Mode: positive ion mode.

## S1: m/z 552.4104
135.1168=100 (C10H15+)|89.0603=59 (C4H9O2+)|133.0858=47|121.1012=34|107.0860=33 (C8H11+)|283.1750=31 (C12H27O7+)|195.1226=26 (C8H19O5+)|239.1484=26 (C10H23O6+)|
95.0861=24 (C7H11+)|93.0703=23 (C7H9+)|109.1017=19 (C8H13+)|191.1802=19 (C14H23+)|327.2024=17 (C14H31O8+)|119.0859=15 (C9H11+)|81.0705=13 (C6H9+)|83.0862=13 (C6H11+)|
177.1122=12 (C8H17O4+)|184.0739=11 (C9H12O4+•)|149.1326=10 (C11H17+)|123.1172=9 (C9H15+)|145.1010=9|95.0495=9 (C6H7O+)|105.0704=8 (C8H9+)|133.1012=8|
131.0856=8|91.0546=8 (C7H7+)|97.0652=7 (C6H9O+)|173.1323=7 (C13H17+)|79.0548=7 (C6H7+)|153.1273=7 (C10H17O+)|109.0653=6 (C7H9O+)|147.1166=6 (C11H15+)|
151.0969=6 (C6H15O4+)|209.1898=6 (C14H25O+)|135.0806=6|159.1165=6 (C12H15+)
ID: Tentative composition C28H58NO9+. tR 9.7 min.

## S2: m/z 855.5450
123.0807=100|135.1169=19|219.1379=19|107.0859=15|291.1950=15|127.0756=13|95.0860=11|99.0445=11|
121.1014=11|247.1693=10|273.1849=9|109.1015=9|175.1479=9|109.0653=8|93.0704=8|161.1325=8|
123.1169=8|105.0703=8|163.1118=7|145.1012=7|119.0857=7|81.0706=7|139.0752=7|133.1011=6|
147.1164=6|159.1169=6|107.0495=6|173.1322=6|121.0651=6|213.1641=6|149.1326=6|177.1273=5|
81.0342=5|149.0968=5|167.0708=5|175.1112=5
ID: Small ions: 173.1322 C13H17+, 167.0708 C9H11O3+, 163.1118 C11H15O+, 161.1325 C12H17+, 159.1169 C12H15+, 149.1326 C11H17+, 149.0968 C10H13O+, 147.1164 C11H15+, 135.1169 C10H15+, 127.0756 C7H11O2+, 123.1169 C9H15+, 123.0807 C8H11O+, 121.0651 C8H9O+, 119.0857 C9H11+, 109.1015 C8H13+, 109.0653 C7H9O+, 107.0859 C8H11+, 107.0495 C7H7O+, 105.0703 C8H9+, 99.0445 C5H7O2+, 95.0860 C7H11+, 93.0704 C7H9+, 81.0706 C6H9+, 81.0342 C5H5O+. tR 9.8 min.

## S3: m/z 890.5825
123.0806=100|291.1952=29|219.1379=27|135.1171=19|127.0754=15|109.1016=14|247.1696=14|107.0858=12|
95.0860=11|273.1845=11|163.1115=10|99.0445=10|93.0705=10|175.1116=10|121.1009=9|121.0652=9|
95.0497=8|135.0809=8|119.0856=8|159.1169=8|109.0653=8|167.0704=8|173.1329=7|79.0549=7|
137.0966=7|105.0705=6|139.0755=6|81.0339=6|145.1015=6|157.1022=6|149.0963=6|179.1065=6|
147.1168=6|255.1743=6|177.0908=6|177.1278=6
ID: Small ions: 173.1329 C13H17+, 159.1169 C12H15+, 149.0963 C10H13O+, 147.1168 C11H15+, 137.0966 C9H13O+, 135.1171 C10H15+, 127.0754 C7H11O2+, 123.0806 C8H11O+, 121.0652 C8H9O+, 119.0856 C9H11+, 109.1016 C8H13+, 109.0653 C7H9O+, 107.0858 C8H11+, 105.0705 C8H9+, 99.0445 C5H7O2+, 95.0860 C7H11+, 95.0497 C6H7O+, 93.0705 C7H9+, 81.0339 C5H5O+, 79.0549 C6H7+. tR 9.8 min.

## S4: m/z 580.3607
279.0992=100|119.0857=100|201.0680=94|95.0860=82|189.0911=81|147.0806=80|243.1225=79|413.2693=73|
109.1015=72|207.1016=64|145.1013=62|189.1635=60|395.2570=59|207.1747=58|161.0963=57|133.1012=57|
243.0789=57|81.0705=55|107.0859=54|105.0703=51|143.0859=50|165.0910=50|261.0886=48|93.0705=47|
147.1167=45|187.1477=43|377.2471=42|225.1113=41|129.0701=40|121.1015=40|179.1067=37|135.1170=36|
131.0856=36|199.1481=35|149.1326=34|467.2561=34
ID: Tentative formulas, best first: C28H55NO9P+ (100% of fragment height); C33H51NNaO6+ (100% of fragment height). The first would be C28H54NO9P as [M+H]+. Under C28H55NO9P+: main product ions: 467.2561 C25H40O6P+, 413.2693 C26H37O4+, 395.2570 C19H40O6P+, 377.2471 C19H38O5P+, 279.0992 C11H20O6P+, 261.0886 C11H18O5P+, 243.1225 C12H19O5+, 243.0789 C11H16O4P+, 207.1747 C14H23O+, 207.1016 C12H15O3+, 201.0680 C9H14O3P+, 199.1481 C15H19+, 189.1635 C14H21+, 189.0911 C12H13O2+, 187.1477 C14H19+, 179.1067 C11H15O2+, 165.0910 C10H13O2+, 161.0963 C11H13O+, 149.1326 C11H17+, 147.1167 C11H15+, 147.0806 C10H11O+, 143.0859 C11H11+, 135.1170 C10H15+, 129.0701 C10H9+, 119.0857 C9H11+, 109.1015 C8H13+, 107.0859 C8H11+, 105.0703 C8H9+, 95.0860 C7H11+, 93.0705 C7H9+, 81.0705 C6H9+. tR 9.8 min.

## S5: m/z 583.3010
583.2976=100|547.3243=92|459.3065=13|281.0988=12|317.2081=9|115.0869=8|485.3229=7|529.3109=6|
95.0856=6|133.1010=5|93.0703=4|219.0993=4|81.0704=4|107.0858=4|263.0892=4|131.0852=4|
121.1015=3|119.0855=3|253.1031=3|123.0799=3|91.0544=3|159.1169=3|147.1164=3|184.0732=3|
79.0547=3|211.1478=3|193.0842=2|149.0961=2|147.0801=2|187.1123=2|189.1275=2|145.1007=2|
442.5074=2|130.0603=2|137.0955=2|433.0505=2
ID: Neutral losses: HCl to 547.3243. Small ions: 115.0869 C5H11N2O+, 95.0856 C7H11+. tR 10.0 min.

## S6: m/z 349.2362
331.2625=100|349.2351=45 (precursor)|313.2158=26 (C21H29O2+ loss of 2 H2O)|107.0859=26 (C8H11+)|95.0859=21 (C7H11+)|135.0805=20|175.1117=20 (C12H15O+ loss of C9H18O3)|147.1169=20 (C11H15+)|
303.2682=17|163.1118=17 (C11H15O+ loss of C10H18O3)|119.0858=17 (C9H11+)|331.2264=16 (C21H31O3+ loss of H2O)|133.1013=16|109.1015=15 (C8H13+)|121.1014=15|149.0962=14 (C10H13O+)|
81.0704=14 (C6H9+)|93.0704=14 (C7H9+)|123.0807=13 (C8H11O+)|135.1169=12 (C10H15+)|161.1324=10 (C12H17+ loss of C9H16O4)|153.0909=10 (C9H13O2+ loss of C12H20O2)|105.0703=10 (C8H9+)|191.1428=9 (C13H19O+ loss of C8H14O3)|
149.1325=9 (C11H17+)|159.1168=8 (C12H15+ loss of C9H18O4)|145.1013=8|175.1485=7 (C13H19+ loss of C8H14O4)|173.1323=7 (C13H17+ loss of C8H16O4)|289.2161=7 (C19H29O2+ loss of C2H4O2)|123.1170=7 (C9H15+)|83.0861=6 (C6H11+)|
189.1279=6 (C13H17O+ loss of C8H16O3)|209.1537=6 (C13H21O2+ loss of C8H12O2)|151.1115=5 (C10H15O+ loss of C11H18O3)|131.0858=5
ID: The ion is C21H33O4+. tR 10.1 min.

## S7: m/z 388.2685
231.1590=100 (C12H23O4+ loss of C8H15NO2)|325.2377=41 (C19H33O4+ loss of CH5NO2)|95.0860=39 (C7H11+)|81.0705=39 (C6H9+)|183.1378=36 (C11H19O2+)|147.1167=33 (C11H15+)|141.0909=33 (C8H13O2+)|267.1960=32 (C16H27O3+ loss of C4H11NO3)|
149.1324=32 (C11H17+)|201.1487=30 (C11H21O3+ loss of C9H17NO3)|85.0653=29 (C5H9O+)|165.1272=27 (C11H17O+)|143.1064=27 (C8H15O2+)|109.1014=24 (C8H13+)|249.1857=21|213.1476=21|
89.0601=18 (C4H9O2+)|167.1429=18 (C11H19O+)|107.0859=17 (C8H11+)|93.0702=16 (C7H9+)|243.1949=15 (C14H27O3+ loss of C6H11NO3)|123.1171=15 (C9H15+)|225.2205=14|265.1791=13|
121.1011=13|83.0861=13 (C6H11+)|119.0858=12 (C9H11+)|317.2105=11 (C20H29O3+ loss of H9NO3)|335.2214=11 (C20H31O4+ loss of 2 H2O + NH3)|159.1171=11 (C12H15+)|133.0861=10|109.0653=10 (C7H9O+)|
133.1013=9|135.1172=9 (C10H15+)|225.1849=9 (C14H25O2+ loss of C6H13NO4)|371.2258=9
ID: Likely formula C20H34O6 ([M+NH4]+, ion C20H38NO6+). tR 10.1 min.

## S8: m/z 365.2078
365.2090=100 (precursor)|95.0860=15 (C7H11+)|107.0858=13 (C8H11+)|81.0704=12 (C6H9+)|109.1015=12 (C8H13+)|93.0704=10 (C7H9+)|119.0855=9 (C9H11+)|145.1014=9|
123.0807=9 (C8H11O+)|133.1012=9|105.0703=8 (C8H9+)|147.1169=8 (C11H15+)|121.1014=8|109.0652=7 (C7H9O+)|123.1170=6 (C9H15+)|149.1327=6 (C11H17+)|
347.1993=6 (C22H28NaO2+ loss of H2O)|131.0856=6|149.0603=6 (C9H9O2+)|137.0962=5 (C9H13O+)|159.1172=5 (C12H15+)|91.0546=5 (C7H7+)|149.0959=5 (C10H13O+)|135.1169=5 (C10H15+)|
157.1014=5 (C12H13+)|135.0805=5|79.0549=5 (C6H7+)|329.2461=5|173.1328=4 (C13H17+ loss of C9H13NaO3)|161.0961=4 (C11H13O+)|111.0809=4 (C7H11O+)|161.1321=4 (C12H17+)|
329.2094=4|121.0651=4 (C8H9O+)|147.0806=4 (C10H11O+)|171.1170=4 (C13H15+ loss of C9H15NaO3)
ID: Likely formula C22H30O3 ([M+Na]+, ion C22H30NaO3+). This ion alone may not settle the call. tR 10.2 min.

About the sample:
Source given for the study: environmental samples
Mass spectrometer: Q Exactive
Material: seawater dissolved organic matter
Method: IODA acquisition, positive mode
Project: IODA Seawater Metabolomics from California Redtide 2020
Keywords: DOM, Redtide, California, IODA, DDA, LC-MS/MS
